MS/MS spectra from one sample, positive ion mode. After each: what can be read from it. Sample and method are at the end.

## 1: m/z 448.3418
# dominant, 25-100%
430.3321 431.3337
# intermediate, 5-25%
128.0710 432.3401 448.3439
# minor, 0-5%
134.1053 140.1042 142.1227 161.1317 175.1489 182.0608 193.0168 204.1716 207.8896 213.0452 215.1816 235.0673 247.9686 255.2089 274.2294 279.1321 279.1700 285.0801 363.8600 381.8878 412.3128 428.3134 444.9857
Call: Ion formula probably C27H46NO4+. This scan alone may not settle the call. (p = 0.89). Eluted at 3.9 min.
Fragment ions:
- 128.0710 C6H10NO2+
- 430.3321 C27H44NO3+
- 448.3439 precursor

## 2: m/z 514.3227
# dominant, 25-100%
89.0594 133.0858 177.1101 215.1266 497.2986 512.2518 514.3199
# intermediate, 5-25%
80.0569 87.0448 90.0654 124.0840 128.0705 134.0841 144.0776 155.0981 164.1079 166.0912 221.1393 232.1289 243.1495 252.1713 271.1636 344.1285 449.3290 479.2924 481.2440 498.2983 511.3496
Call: Ion formula probably C23H48NO11+. This scan alone may not settle the call. Eluted at 3.9 min.

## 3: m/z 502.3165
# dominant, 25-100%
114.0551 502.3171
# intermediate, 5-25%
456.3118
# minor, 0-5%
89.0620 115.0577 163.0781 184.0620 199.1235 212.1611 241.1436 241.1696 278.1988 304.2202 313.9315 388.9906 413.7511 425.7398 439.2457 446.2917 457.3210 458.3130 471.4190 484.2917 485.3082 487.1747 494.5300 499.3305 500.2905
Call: Ion formula probably C29H44NO6+. This scan alone may not settle the call. (p = 0.85). Eluted at 4.0 min.
Fragment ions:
- 114.0551 C5H8NO2+
- 446.2917 C26H40NO5+
- 456.3118 C28H42NO4+
- 457.3210 C28H43NO4+•
- 502.3171 precursor

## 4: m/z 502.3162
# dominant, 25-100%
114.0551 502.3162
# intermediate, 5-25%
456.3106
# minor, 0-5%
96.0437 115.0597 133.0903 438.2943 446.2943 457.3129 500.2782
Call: Ion formula probably C29H44NO6+. (p = 0.50). Eluted at 4.0 min.
Fragment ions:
- 114.0551 C5H8NO2+
- 456.3106 C28H42NO4+
- 502.3162 precursor

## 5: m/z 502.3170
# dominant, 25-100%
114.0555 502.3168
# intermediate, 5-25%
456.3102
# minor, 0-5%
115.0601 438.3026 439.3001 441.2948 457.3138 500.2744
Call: Ion formula probably C29H44NO6+. (p = 0.50). Eluted at 4.0 min.
Fragment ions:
- 114.0555 C5H8NO2+
- 456.3102 C28H42NO4+
- 502.3168 precursor

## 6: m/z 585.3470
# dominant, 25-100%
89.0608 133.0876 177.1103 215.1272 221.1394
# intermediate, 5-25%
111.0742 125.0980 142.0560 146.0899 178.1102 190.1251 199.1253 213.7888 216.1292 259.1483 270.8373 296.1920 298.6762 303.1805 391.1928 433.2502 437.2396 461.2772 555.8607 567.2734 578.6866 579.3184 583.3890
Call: Ion formula probably C27H53O13+. Much of the strong signal is not assigned to this ion. Eluted at 4.0 min.

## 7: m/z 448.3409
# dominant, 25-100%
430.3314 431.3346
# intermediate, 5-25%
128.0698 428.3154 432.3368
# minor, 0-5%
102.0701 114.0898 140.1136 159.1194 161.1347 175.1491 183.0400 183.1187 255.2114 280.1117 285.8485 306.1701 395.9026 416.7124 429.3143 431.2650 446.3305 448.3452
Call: The ion is C27H46NO4+. This scan alone may not settle the call. (p = 0.92). Eluted at 4.0 min.
Fragment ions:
- 430.3314 C27H44NO3+
- 448.3452 precursor

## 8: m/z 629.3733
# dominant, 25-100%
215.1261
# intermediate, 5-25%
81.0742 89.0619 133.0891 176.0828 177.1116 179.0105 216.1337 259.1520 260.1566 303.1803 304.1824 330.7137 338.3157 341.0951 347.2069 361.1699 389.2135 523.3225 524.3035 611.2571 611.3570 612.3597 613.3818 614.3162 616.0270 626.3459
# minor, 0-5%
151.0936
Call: Ion formula probably C29H57O14+. This scan alone may not settle the call. Eluted at 4.0 min.

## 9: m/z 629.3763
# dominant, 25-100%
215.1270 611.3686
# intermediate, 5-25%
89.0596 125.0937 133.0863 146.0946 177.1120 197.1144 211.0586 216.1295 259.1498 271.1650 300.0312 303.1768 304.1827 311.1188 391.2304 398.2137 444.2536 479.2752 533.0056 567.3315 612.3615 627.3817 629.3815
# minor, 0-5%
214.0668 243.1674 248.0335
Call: Ion formula probably C29H57O14+. This scan alone may not settle the call. Eluted at 4.0 min.

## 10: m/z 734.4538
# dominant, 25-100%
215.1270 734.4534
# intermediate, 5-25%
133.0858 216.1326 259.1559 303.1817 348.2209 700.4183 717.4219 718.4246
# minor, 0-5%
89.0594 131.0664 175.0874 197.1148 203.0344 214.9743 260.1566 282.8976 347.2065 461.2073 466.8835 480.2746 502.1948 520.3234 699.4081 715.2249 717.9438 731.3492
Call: Ion formula probably C33H68NO16+. This scan alone may not settle the call. Eluted at 4.1 min.

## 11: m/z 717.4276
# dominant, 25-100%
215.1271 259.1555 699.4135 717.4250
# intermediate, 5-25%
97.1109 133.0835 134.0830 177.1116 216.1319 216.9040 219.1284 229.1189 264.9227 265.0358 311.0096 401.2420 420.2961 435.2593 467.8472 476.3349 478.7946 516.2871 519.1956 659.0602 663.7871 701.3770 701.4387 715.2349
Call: Ion formula probably C33H65O16+. This scan alone may not settle the call. Eluted at 4.1 min.

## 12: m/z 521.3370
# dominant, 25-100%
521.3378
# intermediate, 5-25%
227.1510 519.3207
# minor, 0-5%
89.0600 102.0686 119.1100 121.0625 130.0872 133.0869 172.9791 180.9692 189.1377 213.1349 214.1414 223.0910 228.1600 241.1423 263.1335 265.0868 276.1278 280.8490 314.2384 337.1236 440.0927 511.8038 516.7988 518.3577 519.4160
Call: Low-mass fragments fit 133.0869 C6H13O3+, 130.0872 C6H12NO2+, 89.0600 C4H9O2+. Formula: undetermined. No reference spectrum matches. Eluted at 4.1 min.

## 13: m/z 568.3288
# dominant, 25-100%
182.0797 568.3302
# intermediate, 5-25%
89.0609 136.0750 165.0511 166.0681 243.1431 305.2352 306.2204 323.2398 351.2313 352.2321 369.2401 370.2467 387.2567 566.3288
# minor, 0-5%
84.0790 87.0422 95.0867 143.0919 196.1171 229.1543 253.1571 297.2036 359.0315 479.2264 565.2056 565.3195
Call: The ion is C33H46NO7+. This scan alone may not settle the call. Eluted at 4.1 min.

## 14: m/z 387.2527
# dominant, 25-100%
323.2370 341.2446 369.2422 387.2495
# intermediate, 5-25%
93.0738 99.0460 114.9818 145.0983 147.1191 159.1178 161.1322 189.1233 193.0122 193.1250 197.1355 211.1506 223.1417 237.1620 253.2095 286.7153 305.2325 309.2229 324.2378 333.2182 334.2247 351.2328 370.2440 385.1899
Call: Neutral losses: 2 H2O to 351.2328, CH2O2 + H2O to 323.2370. Low-mass fragments fit 161.1322 C12H17+, 159.1178 C12H15+. Formula: undetermined. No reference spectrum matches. Eluted at 4.1 min.

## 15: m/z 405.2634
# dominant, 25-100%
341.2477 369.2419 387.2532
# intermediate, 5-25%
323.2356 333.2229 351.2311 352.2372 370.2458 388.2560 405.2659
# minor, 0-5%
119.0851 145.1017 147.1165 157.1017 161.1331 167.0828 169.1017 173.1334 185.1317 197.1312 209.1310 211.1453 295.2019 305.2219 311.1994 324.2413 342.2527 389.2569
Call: Likely formula C24H36O5 ([M+H]+, ion C24H37O5+). Likely class: Steroids and steroid derivatives. (p = 0.97). Eluted at 4.1 min.
Structure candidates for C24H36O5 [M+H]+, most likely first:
- 7beta-hydroxy-3,12-dioxo-5beta-cholan-24-oate, CC(CCC(=O)O)C1CCC2C3C(O)CC4CC(=O)CCC4(C)C3CC(=O)C12C (0.19)
- 3alpha-Hydroxy-1,7-dioxo-5beta-cholan-24-oic Acid, CC(CCC(=O)O)C1CCC2C3C(=O)CC4CC(O)CC(=O)C4(C)C3CCC12C (0.05)
- 6,7-diketolithocholic acid, CC(CCC(=O)O)C1CCC2C3C(=O)C(=O)C4CC(O)CCC4(C)C3CCC12C (0.05)
- 2beta,3beta-Dihydroxy-6-oxo-5alpha-chol-7-en-24-oic acid, CC(CCC(=O)O)C1CCC2C3=CC(=O)C4CC(O)C(O)CC4(C)C3CCC21C (0.03)
- not listed (0.68)
Fragment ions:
- 333.2229 C24H29O+
- 341.2477 C23H33O2+
- 369.2419 C24H33O3+
- 387.2532 C24H35O4+
- 405.2659 precursor

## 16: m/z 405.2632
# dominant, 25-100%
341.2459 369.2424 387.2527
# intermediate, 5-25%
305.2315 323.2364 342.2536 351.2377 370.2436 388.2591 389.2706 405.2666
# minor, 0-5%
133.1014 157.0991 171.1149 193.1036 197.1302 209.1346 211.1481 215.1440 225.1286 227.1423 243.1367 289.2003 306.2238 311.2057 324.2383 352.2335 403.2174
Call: The ion is C24H37O5+. This scan alone may not settle the call. (p = 0.98). Eluted at 4.1 min.
Fragment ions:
- 323.2364 C23H31O+
- 369.2424 C24H33O3+
- 387.2527 C24H35O4+
- 405.2666 precursor

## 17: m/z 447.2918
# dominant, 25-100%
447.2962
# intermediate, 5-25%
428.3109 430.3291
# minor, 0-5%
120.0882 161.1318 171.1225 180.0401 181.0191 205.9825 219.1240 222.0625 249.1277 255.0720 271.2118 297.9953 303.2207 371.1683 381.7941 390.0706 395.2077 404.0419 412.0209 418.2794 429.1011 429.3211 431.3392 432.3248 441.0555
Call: Ion formula probably C21H44NaO8+. This ion alone may not settle the call. Eluted at 4.1 min.

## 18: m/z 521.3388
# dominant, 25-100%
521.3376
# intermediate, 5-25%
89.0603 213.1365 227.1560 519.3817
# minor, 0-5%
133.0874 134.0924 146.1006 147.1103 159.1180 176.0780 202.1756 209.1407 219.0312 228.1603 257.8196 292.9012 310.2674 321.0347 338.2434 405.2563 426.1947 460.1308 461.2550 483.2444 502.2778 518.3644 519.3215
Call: Low-mass fragments fit 159.1180 C12H15+, 89.0603 C4H9O2+. Possible markers: 89.0603 (polyethylene glycol unit). Formula: undetermined. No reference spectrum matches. Eluted at 4.1 min.

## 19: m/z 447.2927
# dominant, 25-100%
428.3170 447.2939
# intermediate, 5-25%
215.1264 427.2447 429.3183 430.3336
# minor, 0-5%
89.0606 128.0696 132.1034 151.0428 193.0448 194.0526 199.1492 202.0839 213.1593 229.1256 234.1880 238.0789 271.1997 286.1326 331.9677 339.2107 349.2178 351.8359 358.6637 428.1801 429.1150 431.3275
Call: Ion formula probably C21H44NaO8+. This ion alone may not settle the call. Eluted at 4.2 min.

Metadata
Species: Homo sapiens
Instrument: maXis
Study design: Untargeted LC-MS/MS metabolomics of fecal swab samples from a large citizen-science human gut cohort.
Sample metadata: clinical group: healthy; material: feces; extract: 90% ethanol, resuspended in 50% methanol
Project: AmericanGut3K dataset
